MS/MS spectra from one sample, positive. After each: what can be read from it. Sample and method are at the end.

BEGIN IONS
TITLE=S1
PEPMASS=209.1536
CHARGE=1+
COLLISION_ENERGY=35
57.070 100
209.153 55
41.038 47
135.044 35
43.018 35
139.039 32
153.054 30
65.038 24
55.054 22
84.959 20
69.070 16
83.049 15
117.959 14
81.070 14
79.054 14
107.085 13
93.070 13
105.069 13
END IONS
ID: Likely formula C13H20O2 ([M+H]+, ion C13H21O2+). Retention time: 541 s.
Assigned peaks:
  209.153: C13H21O2+ (precursor)
  107.085: C8H11+
  105.069: C8H9+
  93.070: C7H9+
  83.049: C5H7O+
  81.070: C6H9+
  79.054: C6H7+
  69.070: C5H9+
  65.038: C5H5+
  57.070: C4H9+
  55.054: C4H7+
  43.018: C2H3O+
  41.038: C3H5+

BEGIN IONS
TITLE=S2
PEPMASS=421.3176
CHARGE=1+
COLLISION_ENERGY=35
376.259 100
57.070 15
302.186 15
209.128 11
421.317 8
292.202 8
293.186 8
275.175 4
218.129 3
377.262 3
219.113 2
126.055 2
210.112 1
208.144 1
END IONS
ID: Losses from the precursor: C2H7N to 376.259. Tentative formulas, best first: C23H41N4O3+, score 0.89. The first would be C23H40N4O3 as [M+H]+. If C23H41N4O3+: main product ions: 376.259 C21H34N3O3+, 293.186 C16H25N2O3+, 292.202 C16H26N3O2+, 209.128 C11H17N2O2+, 57.070 C4H9+. Retention time: 541 s.

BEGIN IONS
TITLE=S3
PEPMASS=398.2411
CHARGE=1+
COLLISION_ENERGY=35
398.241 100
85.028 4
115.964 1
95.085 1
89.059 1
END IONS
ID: Ion formula probably C21H33N3NaO3+. Another ion of the same compound would help confirm this. Retention time: 542 s.
Assigned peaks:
  398.241: C21H33N3NaO3+ (precursor)
  95.085: C7H11+
  85.028: C4H5O2+

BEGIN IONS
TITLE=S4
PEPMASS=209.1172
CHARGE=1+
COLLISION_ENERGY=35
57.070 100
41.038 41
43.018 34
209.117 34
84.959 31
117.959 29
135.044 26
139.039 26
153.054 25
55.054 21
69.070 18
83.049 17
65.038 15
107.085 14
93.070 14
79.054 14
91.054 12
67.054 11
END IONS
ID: Likely formula C12H16O3 ([M+H]+, ion C12H17O3+). Retention time: 542 s.
Assigned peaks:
  209.117: C12H17O3+ (precursor)
  153.054: C8H9O3+ loss of C4H8
  139.039: C7H7O3+ loss of C5H10
  135.044: C8H7O2+ loss of C4H10O
  107.085: C8H11+
  93.070: C7H9+
  91.054: C7H7+
  83.049: C5H7O+
  79.054: C6H7+
  69.070: C5H9+
  67.054: C5H7+
  65.038: C5H5+
  57.070: C4H9+
  55.054: C4H7+
  43.018: C2H3O+
  41.038: C3H5+

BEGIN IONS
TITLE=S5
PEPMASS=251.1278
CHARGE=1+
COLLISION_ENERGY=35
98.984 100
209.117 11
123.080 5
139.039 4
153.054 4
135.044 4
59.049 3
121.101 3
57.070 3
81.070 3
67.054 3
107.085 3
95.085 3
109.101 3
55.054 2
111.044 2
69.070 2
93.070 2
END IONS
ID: Ion formula C14H19O4+; adduct and structure open. This scan alone may not settle the call. Much of the strong signal is not assigned to this ion. Retention time: 542 s.

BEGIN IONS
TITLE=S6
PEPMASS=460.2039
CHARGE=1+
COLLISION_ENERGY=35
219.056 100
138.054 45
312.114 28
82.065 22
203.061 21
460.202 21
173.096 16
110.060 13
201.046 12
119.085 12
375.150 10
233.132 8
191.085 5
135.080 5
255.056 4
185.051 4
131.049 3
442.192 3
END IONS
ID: Fragments with one fitting formula: 138.054 C7H8NO2+, 119.085 C9H11+, 110.060 C6H8NO+, 82.065 C5H8N+. Tentative formulas, best first: C28H31NO3P+, score 0.16. Retention time: 543 s.

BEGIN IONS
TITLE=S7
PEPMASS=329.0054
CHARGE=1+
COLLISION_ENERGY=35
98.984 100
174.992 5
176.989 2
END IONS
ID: Ion formula probably C9H19Cl3O4P+. The selected precursor is its M+2 isotope peak. Retention time: 543 s.

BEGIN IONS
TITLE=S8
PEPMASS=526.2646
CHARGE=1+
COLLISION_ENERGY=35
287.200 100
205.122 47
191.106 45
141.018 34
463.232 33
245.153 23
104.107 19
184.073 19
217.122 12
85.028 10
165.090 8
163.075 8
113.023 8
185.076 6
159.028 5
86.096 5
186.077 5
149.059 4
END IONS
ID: Likely formula C26H36O10 ([M+NH4]+, ion C26H40NO10+). Class: Prenol lipids. Retention time: 543 s.
Assigned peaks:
  463.232: C25H35O8+ loss of CH5NO2
  287.200: C19H27O2+
  245.153: C16H21O2+
  217.122: C14H17O2+
  205.122: C13H17O2+
  191.106: C12H15O2+
  184.073: C9H12O4+•
  165.090: C10H13O2+
  163.075: C10H11O2+
  159.028: C6H7O5+
  149.059: C9H9O2+
  141.018: C6H5O4+
  113.023: C5H5O3+
  85.028: C4H5O2+

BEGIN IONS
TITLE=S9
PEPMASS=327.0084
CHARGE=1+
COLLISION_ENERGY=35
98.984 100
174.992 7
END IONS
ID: Ion formula probably C9H19Cl3O4P+. Retention time: 543 s.
Possible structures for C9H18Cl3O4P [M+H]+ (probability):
  Tris(2-chloropropyl) phosphate, CC(Cl)COP(=O)(OCC(C)Cl)OCC(C)Cl, p=38%
  Tris(1-chloro-2-propyl)phosphate, CC(CCl)OP(=O)(OC(C)CCl)OC(C)CCl, p=17%
  bis(1-chloropropan-2-yl) 2-chloropropyl phosphate, CC(Cl)COP(=O)(OC(C)CCl)OC(C)CCl, p=6%
  1-chloropropan-2-yl bis(2-chloropropyl) phosphate, CC(Cl)COP(=O)(OCC(C)Cl)OC(C)CCl, p=4%
  Tris(3-chloropropyl) phosphate, O=P(OCCCCl)(OCCCCl)OCCCCl, p=4%
  not listed, p=31%

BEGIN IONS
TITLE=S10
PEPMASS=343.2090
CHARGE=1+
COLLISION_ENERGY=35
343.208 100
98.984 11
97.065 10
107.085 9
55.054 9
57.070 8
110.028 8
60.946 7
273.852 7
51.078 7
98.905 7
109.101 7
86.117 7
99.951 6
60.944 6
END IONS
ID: Ion formula C16H32NaO6+; adduct and structure open. Another ion of the same compound would help confirm this. Retention time: 545 s.

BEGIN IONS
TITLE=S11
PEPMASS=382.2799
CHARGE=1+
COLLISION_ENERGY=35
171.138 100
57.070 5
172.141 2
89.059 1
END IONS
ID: Tentatively CCCCCCCC(=O)OCCOCCOCCOCCOCCO (C18H36O7, [M+NH4]+). Class: Fatty Acyls. Retention time: 546 s.
Possible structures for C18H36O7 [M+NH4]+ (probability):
  CCCCCCCC(=O)OCCOCCOCCOCCOCCO, p=69%
  not listed, p=31%
Assigned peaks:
  171.138: C10H19O2+
  57.070: C4H9+

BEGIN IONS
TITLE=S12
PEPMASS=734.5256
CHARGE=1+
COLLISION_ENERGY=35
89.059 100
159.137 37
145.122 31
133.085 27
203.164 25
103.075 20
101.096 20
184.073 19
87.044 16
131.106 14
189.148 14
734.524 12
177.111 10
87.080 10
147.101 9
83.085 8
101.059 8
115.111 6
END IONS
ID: Ion formula probably C35H76NO14+. Class: Organooxygen compounds. Retention time: 547 s.
Assigned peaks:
  734.524: C35H76NO14+ (precursor)
  203.164: C11H23O3+
  189.148: C10H21O3+
  184.073: C9H12O4+•
  177.111: C8H17O4+
  159.137: C9H19O2+
  147.101: C7H15O3+
  145.122: C8H17O2+
  133.085: C6H13O3+
  131.106: C7H15O2+
  115.111: C7H15O+
  103.075: C5H11O2+
  101.096: C6H13O+
  101.059: C5H9O2+
  89.059: C4H9O2+
  87.080: C5H11O+
  87.044: C4H7O2+
  83.085: C6H11+

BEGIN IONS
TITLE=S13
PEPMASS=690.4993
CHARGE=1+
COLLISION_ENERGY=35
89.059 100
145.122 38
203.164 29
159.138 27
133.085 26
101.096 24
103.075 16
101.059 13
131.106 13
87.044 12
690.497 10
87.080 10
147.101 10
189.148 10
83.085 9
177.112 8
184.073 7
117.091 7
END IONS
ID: Likely formula C33H68O13 ([M+NH4]+, ion C33H72NO13+). Retention time: 548 s.
Assigned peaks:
  690.497: C33H72NO13+ (precursor)
  203.164: C11H23O3+
  189.148: C10H21O3+
  177.112: C8H17O4+
  159.138: C9H19O2+
  147.101: C7H15O3+
  145.122: C8H17O2+
  133.085: C6H13O3+
  131.106: C7H15O2+
  117.091: C6H13O2+
  103.075: C5H11O2+
  101.096: C6H13O+
  101.059: C5H9O2+
  89.059: C4H9O2+
  87.080: C5H11O+
  87.044: C4H7O2+
  83.085: C6H11+

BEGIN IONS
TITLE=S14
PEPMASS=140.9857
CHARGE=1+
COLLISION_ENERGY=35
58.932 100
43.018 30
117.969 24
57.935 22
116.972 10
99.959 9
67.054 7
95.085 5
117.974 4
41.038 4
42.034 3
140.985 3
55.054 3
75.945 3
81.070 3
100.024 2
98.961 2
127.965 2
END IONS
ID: Likely inorganic or metal-containing ion. Retention time: 551 s.

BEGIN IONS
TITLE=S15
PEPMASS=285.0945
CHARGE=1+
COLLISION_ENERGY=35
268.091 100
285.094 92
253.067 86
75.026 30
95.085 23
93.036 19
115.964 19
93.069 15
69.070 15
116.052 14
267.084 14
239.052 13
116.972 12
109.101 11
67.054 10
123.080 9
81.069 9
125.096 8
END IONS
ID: Losses from the precursor: H2O to 267.084, CH4O to 253.067, C2H6O to 239.052. Tentative formulas, best first: C17H17O2S+, score 0.69. If C17H17O2S+: fragment formulas: 253.067 C16H13OS+, 239.052 C15H11OS+, 123.080 C8H11O+, 95.085 C7H11+, 93.069 C7H9+, 93.036 C3H9OS+, 81.069 C6H9+, 75.026 C3H7S+, 69.070 C5H9+, 67.054 C5H7+. Retention time: 551 s.

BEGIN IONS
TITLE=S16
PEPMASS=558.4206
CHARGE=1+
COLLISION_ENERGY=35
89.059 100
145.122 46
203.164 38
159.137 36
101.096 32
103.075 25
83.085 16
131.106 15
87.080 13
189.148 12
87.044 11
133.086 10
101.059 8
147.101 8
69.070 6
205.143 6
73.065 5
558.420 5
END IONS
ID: Likely formula C27H56O10 ([M+NH4]+, ion C27H60NO10+). Retention time: 552 s.
Possible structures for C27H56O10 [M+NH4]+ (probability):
  CCCCCOCCOCCOCCOCCOCCOCCOCCOCCOCCOCCCC, p=11%
  not listed, p=89%
Assigned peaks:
  558.420: C27H60NO10+ (precursor)
  205.143: C10H21O4+
  203.164: C11H23O3+
  189.148: C10H21O3+
  159.137: C9H19O2+
  147.101: C7H15O3+
  145.122: C8H17O2+
  133.086: C6H13O3+
  131.106: C7H15O2+
  103.075: C5H11O2+
  101.096: C6H13O+
  101.059: C5H9O2+
  89.059: C4H9O2+
  87.080: C5H11O+
  87.044: C4H7O2+
  83.085: C6H11+
  73.065: C4H9O+
  69.070: C5H9+

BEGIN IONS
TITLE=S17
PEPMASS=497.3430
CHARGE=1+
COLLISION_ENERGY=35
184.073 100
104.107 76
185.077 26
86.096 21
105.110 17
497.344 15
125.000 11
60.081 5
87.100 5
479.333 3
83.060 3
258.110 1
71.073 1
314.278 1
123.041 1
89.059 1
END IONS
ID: Ion formula C24H51NO7P+; adduct and structure open. The selected precursor is its M+1 isotope peak. Retention time: 554 s.

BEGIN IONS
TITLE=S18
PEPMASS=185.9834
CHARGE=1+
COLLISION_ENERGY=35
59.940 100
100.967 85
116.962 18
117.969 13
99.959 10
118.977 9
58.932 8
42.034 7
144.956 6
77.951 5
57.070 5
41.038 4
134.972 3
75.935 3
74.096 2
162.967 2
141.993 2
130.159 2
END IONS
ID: Likely inorganic or metal-containing ion. Retention time: 555 s.

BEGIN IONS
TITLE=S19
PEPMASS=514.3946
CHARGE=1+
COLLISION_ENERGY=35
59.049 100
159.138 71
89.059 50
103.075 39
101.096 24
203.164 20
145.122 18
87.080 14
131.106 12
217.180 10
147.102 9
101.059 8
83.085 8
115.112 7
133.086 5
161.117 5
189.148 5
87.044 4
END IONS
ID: Ion formula probably C25H56NO9+. Retention time: 556 s.
Assigned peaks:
  217.180: C12H25O3+
  203.164: C11H23O3+
  189.148: C10H21O3+
  161.117: C8H17O3+
  159.138: C9H19O2+
  147.102: C7H15O3+
  145.122: C8H17O2+
  133.086: C6H13O3+
  131.106: C7H15O2+
  115.112: C7H15O+
  103.075: C5H11O2+
  101.096: C6H13O+
  101.059: C5H9O2+
  89.059: C4H9O2+
  87.080: C5H11O+
  87.044: C4H7O2+
  83.085: C6H11+
  59.049: C3H7O+

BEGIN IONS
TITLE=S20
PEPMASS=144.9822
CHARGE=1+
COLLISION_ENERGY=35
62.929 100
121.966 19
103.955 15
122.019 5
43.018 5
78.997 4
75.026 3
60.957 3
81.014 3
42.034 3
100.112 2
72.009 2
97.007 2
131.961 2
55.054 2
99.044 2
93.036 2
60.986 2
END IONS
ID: Likely inorganic or metal-containing ion. The spectrum may be mixed. Retention time: 556 s.

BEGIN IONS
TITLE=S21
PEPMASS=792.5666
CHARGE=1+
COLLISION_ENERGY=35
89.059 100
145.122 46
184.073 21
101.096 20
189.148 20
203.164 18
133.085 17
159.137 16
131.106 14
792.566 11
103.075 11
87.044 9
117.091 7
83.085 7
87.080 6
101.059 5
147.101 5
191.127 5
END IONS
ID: Fragments with one fitting formula: 159.137 C9H19O2+, 145.122 C8H17O2+, 133.085 C6H13O3+, 131.106 C7H15O2+, 117.091 C6H13O2+, 103.075 C5H11O2+, 101.096 C6H13O+, 101.059 C5H9O2+, 89.059 C4H9O2+, 87.080 C5H11O+, 87.044 C4H7O2+, 83.085 C6H11+. Retention time: 557 s.

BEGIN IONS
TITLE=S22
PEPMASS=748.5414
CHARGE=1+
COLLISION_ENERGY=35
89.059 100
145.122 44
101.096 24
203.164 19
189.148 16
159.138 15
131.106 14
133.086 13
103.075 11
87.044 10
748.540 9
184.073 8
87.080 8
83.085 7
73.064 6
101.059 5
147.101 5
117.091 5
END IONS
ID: Likely formula C36H74O14 ([M+NH4]+, ion C36H78NO14+). Retention time: 558 s.
Assigned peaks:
  748.540: C36H78NO14+ (precursor)
  203.164: C11H23O3+
  189.148: C10H21O3+
  159.138: C9H19O2+
  147.101: C7H15O3+
  145.122: C8H17O2+
  133.086: C6H13O3+
  131.106: C7H15O2+
  117.091: C6H13O2+
  103.075: C5H11O2+
  101.096: C6H13O+
  101.059: C5H9O2+
  89.059: C4H9O2+
  87.080: C5H11O+
  87.044: C4H7O2+
  83.085: C6H11+
  73.064: C4H9O+

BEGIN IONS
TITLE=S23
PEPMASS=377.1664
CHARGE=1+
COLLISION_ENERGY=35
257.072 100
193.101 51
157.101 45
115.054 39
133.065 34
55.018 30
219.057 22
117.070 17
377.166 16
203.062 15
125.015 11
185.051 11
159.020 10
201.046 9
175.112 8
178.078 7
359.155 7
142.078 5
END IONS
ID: Ion formula probably C24H26O2P+. Retention time: 560 s.

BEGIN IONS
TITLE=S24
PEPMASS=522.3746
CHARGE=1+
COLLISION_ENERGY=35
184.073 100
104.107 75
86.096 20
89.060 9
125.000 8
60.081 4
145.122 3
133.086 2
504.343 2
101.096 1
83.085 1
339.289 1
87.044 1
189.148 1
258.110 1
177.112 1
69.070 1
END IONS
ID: Fragments with one fitting formula: 104.107 C5H14NO+, 89.060 C4H9O2+, 86.096 C5H12N+. The spectrum may be mixed. Retention time: 561 s.

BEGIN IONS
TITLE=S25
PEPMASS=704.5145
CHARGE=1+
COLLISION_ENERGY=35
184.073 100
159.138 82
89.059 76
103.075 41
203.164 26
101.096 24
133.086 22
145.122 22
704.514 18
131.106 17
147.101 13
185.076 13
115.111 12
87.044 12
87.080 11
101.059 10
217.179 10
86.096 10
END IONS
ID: Fragments with one fitting formula: 159.138 C9H19O2+, 147.101 C7H15O3+, 145.122 C8H17O2+, 133.086 C6H13O3+, 131.106 C7H15O2+, 115.111 C7H15O+, 103.075 C5H11O2+, 101.096 C6H13O+, 101.059 C5H9O2+, 89.059 C4H9O2+, 87.080 C5H11O+, 87.044 C4H7O2+, 86.096 C5H12N+. Retention time: 563 s.

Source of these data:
Source: Homo sapiens
MS platform: Thermo Orbitrap Fusion Lumos Tribrid
Time: day 28 after CAR T infusion
Method: reversed-phase positive
Clinical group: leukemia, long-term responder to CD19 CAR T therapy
Material: bone marrow serum
Treatment: CD19 CAR T cell therapy
Sample: sample source: Bone marrow serum
Title: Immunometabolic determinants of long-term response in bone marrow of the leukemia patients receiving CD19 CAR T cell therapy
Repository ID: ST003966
